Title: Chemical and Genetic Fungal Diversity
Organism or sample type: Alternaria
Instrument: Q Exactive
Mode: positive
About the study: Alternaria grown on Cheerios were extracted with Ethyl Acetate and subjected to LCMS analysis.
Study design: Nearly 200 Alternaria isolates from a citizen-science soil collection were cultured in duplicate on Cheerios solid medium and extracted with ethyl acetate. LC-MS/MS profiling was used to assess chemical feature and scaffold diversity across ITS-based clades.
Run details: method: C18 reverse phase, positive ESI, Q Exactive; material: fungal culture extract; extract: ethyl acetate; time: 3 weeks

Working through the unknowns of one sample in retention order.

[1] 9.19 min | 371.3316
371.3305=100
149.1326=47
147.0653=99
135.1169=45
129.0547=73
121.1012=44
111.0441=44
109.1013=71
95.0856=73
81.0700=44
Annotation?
The ion is C26H43O+. (p = 0.99).
Annotated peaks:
  81.0700: C6H9+
  95.0856: C7H11+
  109.1013: C8H13+
  149.1326: C11H17+
  371.3305: precursor

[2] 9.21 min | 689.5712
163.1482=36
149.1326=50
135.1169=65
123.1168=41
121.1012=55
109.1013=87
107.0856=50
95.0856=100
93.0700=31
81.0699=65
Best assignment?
Candidate ion formulas, none certain: C43H77O6+ 0.89. The first would be C43H76O6 as [M+H]+. Under C43H77O6+: fragment formulas: 163.1482 C12H19+, 149.1326 C11H17+, 109.1013 C8H13+, 107.0856 C8H11+, 95.0856 C7H11+, 93.0700 C7H9+, 81.0699 C6H9+. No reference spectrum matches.

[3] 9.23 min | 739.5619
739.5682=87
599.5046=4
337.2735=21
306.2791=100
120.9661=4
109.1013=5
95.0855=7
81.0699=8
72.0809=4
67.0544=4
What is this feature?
Small ions: 109.1013 C8H13+, 95.0855 C7H11+, 81.0699 C6H9+. Candidate ion formulas, none certain: C45H75N2O6+ 0.21. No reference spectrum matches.

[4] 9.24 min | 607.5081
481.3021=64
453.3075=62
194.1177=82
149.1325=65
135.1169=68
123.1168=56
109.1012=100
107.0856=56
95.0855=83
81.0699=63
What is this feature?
Small ions: 149.1325 C11H17+, 109.1012 C8H13+, 107.0856 C8H11+, 95.0855 C7H11+, 81.0699 C6H9+. Candidate ion formulas, none certain: C33H71N2O5S+ 0.49. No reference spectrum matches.

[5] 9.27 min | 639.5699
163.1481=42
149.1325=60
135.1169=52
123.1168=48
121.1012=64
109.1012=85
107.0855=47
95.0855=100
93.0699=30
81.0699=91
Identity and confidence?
Small ions: 163.1481 C12H19+, 149.1325 C11H17+, 109.1012 C8H13+, 107.0855 C8H11+, 95.0855 C7H11+, 93.0699 C7H9+, 81.0699 C6H9+. Formula: undetermined. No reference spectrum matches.

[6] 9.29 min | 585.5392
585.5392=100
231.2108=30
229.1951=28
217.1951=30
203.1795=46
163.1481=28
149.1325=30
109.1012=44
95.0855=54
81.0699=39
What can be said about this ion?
Candidate ion formulas, none certain: C43H69+ 0.83. Under C43H69+: assigned ions: 231.2108 C17H27+, 229.1951 C17H25+, 217.1951 C16H25+, 203.1795 C15H23+, 163.1481 C12H19+, 149.1325 C11H17+, 109.1012 C8H13+, 95.0855 C7H11+, 81.0699 C6H9+. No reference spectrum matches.

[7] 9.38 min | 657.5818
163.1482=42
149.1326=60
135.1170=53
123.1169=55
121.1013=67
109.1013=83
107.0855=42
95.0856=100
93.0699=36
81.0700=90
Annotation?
Candidate ion formulas, none certain: C43H77O4+ 0.88. The first would be C43H76O4 as [M+H]+. Under C43H77O4+: fragments: 163.1482 C12H19+, 149.1326 C11H17+, 109.1013 C8H13+, 107.0855 C8H11+, 95.0856 C7H11+, 93.0699 C7H9+, 81.0700 C6H9+. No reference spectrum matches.

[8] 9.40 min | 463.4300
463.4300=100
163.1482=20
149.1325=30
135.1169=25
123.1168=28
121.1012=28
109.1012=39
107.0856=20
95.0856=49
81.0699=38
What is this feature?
Candidate ion formulas, none certain: C34H55+ 0.85. Under C34H55+: fragments: 163.1482 C12H19+, 149.1325 C11H17+, 109.1012 C8H13+, 107.0856 C8H11+, 95.0856 C7H11+, 81.0699 C6H9+. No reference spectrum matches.
